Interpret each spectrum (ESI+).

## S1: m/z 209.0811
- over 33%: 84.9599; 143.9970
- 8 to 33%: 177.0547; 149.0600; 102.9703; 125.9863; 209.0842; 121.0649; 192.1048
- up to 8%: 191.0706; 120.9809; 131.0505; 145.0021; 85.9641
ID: The ion is C11H13O4+. Much of the strong signal is not assigned to this ion. It comes off at 2.8 min.

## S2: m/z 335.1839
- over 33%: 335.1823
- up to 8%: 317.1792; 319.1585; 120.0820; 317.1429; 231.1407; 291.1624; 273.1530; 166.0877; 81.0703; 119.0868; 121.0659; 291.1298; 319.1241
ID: Low-mass fragments fit 81.0703 C6H9+. No confident formula. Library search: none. It comes off at 2.8 min.

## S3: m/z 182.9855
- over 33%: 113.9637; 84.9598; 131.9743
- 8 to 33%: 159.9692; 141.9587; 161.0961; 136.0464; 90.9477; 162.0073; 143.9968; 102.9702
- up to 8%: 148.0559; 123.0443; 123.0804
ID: Likely inorganic or metal-containing ion. It comes off at 2.8 min.

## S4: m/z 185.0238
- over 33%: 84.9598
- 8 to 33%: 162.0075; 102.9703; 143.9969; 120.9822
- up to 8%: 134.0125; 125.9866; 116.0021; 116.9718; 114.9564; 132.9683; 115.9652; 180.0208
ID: Probably not a sample metabolite as such: calcium adduct ion, CaC5H9N2O3+. It comes off at 2.8 min.

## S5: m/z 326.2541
- over 33%: 117.0911 [C6H13O2+]; 309.2265 [C15H33O6+ (loss of NH3)]
- 8 to 33%: 175.1330 [C9H19O3+]; 121.0285; 118.0944; 310.2302
- up to 8%: 193.1433 [C9H21O4+]; 115.0753 [C6H11O2+]; 233.1745 [C12H25O4+ (loss of C3H11NO2)]; 99.0806 [C6H11O+]; 176.1366; 251.1891; 116.0802; 309.1755
ID: [M+NH4]+ of C15H32O6; a weak lead is PPG (5), CC(O)COC(C)COC(C)COC(C)COC(C)CO or something close to it. It comes off at 2.8 min.
Ranked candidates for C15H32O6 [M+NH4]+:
0.33 PPG (5), CC(O)COC(C)COC(C)COC(C)COC(C)CO
0.22 OCCCOCCCOCCCOCCCOCCCO
0.06 CC(O)COCC(C)OCC(C)OCC(C)OCC(C)O (in silico)
0.04 CC(O)COC(C)COCC(C)OCC(C)OCC(C)O
0.03 CC(O)COCC(C)OC(C)COCC(C)OC(C)CO
0.32 not listed

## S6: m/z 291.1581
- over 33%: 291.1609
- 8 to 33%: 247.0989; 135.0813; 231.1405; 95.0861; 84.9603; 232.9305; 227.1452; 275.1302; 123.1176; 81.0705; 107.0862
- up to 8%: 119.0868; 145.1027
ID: Ion formula probably C17H23O4+. This scan alone may not settle the call. It comes off at 2.9 min.

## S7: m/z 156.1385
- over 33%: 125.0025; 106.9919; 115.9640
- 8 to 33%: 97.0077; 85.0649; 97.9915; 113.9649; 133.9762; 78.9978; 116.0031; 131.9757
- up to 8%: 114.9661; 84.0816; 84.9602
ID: The ion is C9H18NO+. May be an in-source fragment. Much of the strong signal is not assigned to this ion. It comes off at 2.9 min.

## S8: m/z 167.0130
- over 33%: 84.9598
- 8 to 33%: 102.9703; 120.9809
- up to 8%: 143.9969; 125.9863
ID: Probably not a sample metabolite as such: calcium adduct ion, CaC5H7N2O2+. It comes off at 2.9 min.

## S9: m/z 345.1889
- over 33%: 345.1888 [C15H30NaO7+ precursor]; 273.1670 [C12H26NaO5+ (loss of C3H4O2)]
- 8 to 33%: 274.1703
- up to 8%: 137.0598 [C8H9O2+]; 299.0904; 329.1947; 329.1020
ID: Likely formula C15H30O7 ([M+Na]+, ion C15H30NaO7+). It comes off at 2.9 min.
Ranked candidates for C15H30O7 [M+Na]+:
0.48 CCCCOCCOCCOCCOCCOCCC(=O)O
0.08 CC(O)COC(C)COC(C)COC(C)COCCC(=O)O
0.44 not listed

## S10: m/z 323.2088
- over 33%: 131.0703 [C6H11O3+]
- 8 to 33%: 115.0754 [C6H11O2+]; 103.0754 [C5H11O2+]; 132.0738
- up to 8%: 117.0914 [C6H13O2+]; 97.0657 [C6H9O+]; 289.1464; 95.0865; 307.1579; 232.9316; 305.1413; 109.0655; 95.0498; 81.0705
ID: Likely formula C15H30O7 ([M+H]+, ion C15H31O7+). This ion alone may not settle the call. It comes off at 2.9 min.

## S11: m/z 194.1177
- over 33%: 194.1176 [C11H16NO2+ precursor]; 135.0440 [C8H7O2+ (loss of C3H9N)]
- 8 to 33%: 113.9637
- up to 8%: 131.9742; 178.0497; 136.0474; 107.0492 [C7H7O+ (loss of C4H9NO)]; 150.0545 [C8H8NO2+ (loss of C3H8)]; 149.0961 [C10H13O+ (loss of CH3NO)]; 109.9587; 93.0700 [C7H9+]; 89.0598; 149.9614; 107.0856 [C8H11+ (loss of C3H5NO2)]
ID: Ion formula probably C11H16NO2+. It comes off at 2.9 min.

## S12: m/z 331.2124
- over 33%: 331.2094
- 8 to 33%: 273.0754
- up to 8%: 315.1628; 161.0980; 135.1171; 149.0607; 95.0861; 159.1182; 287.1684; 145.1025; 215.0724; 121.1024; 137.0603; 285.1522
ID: Low-mass fragments fit 135.1171 C10H15+, 95.0861 C7H11+. No confident formula. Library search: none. It comes off at 2.9 min.

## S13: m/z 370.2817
- over 33%: 103.0754 [C5H11O2+]
- 8 to 33%: 161.1173 [C8H17O3+]; 124.0871; 353.2536 [C17H37O7+ (loss of NH3)]; 133.0858 [C6H13O3+]; 89.0598 [C4H9O2+]
- up to 8%: 117.0922; 219.1625; 104.0799; 101.0606 [C5H9O2+]; 86.0974; 115.0767; 162.1220; 337.1689
ID: Likely formula C17H36O7 ([M+NH4]+, ion C17H40NO7+). Class: Organooxygen compounds. This scan alone may not settle the call. It comes off at 2.9 min.

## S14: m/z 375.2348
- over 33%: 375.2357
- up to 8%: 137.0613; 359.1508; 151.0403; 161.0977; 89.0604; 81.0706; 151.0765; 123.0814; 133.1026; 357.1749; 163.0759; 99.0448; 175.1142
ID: Ion formula probably C17H36NaO7+. This ion alone may not settle the call. It comes off at 2.9 min.

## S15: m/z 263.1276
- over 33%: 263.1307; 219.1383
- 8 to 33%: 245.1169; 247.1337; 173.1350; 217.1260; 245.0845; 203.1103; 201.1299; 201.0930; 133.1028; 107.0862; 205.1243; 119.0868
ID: Precursor loses H2O to 245.1169, CO2 to 219.1383. Ranked ion formulas (unconfirmed): C15H19O4+, score 0.75. If C15H19O4+: fragment formulas: 245.1169 C15H17O3+, 219.1383 C14H19O2+, 107.0862 C8H11+. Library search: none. It comes off at 2.9 min.

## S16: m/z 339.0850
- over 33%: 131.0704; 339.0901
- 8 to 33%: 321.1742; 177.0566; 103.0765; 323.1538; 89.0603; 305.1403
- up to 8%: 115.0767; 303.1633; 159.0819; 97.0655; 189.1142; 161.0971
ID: Low-mass fragments fit 131.0704 C6H11O3+, 97.0655 C6H9O+, 89.0603 C4H9O2+. No confident formula. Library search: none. It comes off at 2.9 min.

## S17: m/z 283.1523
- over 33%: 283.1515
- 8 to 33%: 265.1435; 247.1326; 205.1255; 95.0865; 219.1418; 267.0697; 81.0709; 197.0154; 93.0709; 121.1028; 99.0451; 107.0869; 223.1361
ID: Ion formula probably C13H24NaO5+. This scan alone may not settle the call. It comes off at 3.0 min.

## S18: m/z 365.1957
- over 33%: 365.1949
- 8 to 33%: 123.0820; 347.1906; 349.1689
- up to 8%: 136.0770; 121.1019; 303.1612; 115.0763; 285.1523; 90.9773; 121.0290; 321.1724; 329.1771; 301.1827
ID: The ion is C20H29O6+. It comes off at 3.0 min.

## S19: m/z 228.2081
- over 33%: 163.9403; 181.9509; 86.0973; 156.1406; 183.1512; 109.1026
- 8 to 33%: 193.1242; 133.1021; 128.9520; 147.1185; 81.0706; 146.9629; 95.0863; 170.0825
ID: Ion formula probably C12H26N3O+. This scan alone may not settle the call. It comes off at 3.0 min.

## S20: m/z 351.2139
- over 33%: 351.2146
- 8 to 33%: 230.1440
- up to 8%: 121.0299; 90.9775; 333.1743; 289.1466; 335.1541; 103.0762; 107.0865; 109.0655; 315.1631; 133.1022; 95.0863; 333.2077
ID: Low-mass fragments fit 109.0655 C7H9O+, 103.0762 C5H11O2+, 95.0863 C7H11+. No confident formula. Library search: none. It comes off at 3.0 min.

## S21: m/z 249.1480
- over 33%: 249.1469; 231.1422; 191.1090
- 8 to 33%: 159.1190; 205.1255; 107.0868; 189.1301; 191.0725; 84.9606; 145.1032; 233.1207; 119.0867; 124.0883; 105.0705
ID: Low-mass fragments fit 105.0705 C8H9+. No confident formula. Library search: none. It comes off at 3.0 min.

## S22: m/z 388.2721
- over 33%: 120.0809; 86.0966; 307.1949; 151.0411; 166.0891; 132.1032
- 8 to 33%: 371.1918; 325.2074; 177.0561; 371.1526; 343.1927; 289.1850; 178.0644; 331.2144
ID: Low-mass fragments fit 120.0809 C8H10N+, 86.0966 C5H12N+. No confident formula. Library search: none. It comes off at 3.0 min.

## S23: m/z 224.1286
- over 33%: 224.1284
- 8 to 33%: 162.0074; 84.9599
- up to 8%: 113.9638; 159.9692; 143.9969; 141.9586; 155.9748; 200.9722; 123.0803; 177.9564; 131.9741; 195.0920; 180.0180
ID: Ion formula probably C12H18NO3+. This spectrum alone may not be enough to confirm it. It comes off at 3.0 min.

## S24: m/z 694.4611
- over 33%: 89.0598 [C4H9O2+]; 133.0861 [C6H13O3+]; 87.0441 [C4H7O2+]
- 8 to 33%: 177.1126 [C8H17O4+]
- up to 8%: 140.0695; 90.0635; 131.0716; 134.0909; 129.0922; 221.1416; 663.4835; 175.0975
ID: Likely formula C31H64O15 ([M+NH4]+, ion C31H68NO15+). Class: Organooxygen compounds. It comes off at 3.0 min.

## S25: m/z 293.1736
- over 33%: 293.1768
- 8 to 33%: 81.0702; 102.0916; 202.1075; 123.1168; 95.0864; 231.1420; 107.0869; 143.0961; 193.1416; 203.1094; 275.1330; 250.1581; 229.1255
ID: Low-mass fragments fit 123.1168 C9H15+, 102.0916 C5H12NO+, 95.0864 C7H11+, 81.0702 C6H9+. No confident formula. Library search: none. It comes off at 3.0 min.

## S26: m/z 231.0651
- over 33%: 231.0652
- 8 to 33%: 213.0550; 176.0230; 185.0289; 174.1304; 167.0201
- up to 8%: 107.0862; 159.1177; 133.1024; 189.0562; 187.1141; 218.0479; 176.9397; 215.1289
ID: Ion formula probably C13H11O4+. It comes off at 3.0 min.

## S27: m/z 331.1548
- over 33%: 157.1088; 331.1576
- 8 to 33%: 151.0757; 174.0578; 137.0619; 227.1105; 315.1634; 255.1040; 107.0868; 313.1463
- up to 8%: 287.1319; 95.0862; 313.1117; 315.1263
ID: The ion is C19H23O5+. This scan alone may not settle the call. Much of the strong signal is not assigned to this ion. It comes off at 3.0 min.

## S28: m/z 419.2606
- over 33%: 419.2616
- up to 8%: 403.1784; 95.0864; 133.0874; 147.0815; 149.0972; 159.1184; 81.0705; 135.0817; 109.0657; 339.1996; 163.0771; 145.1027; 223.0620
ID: Ion formula probably C25H39O3S+. This scan alone may not settle the call. It comes off at 3.0 min.

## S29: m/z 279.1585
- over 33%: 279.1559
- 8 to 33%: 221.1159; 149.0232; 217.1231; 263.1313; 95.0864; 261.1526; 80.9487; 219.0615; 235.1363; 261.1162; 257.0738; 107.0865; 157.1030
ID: Low-mass fragments fit 107.0865 C8H11+, 95.0864 C7H11+. No confident formula. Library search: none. It comes off at 3.0 min.

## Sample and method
Species: Zea mays
Instrument: Q-Exactive
Preparation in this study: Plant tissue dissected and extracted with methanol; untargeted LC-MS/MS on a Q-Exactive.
Extract: methanol
Treatment: untreated control
Material: corn plant tissue
Data set: Corn-Bacillus Interaction V
Tags: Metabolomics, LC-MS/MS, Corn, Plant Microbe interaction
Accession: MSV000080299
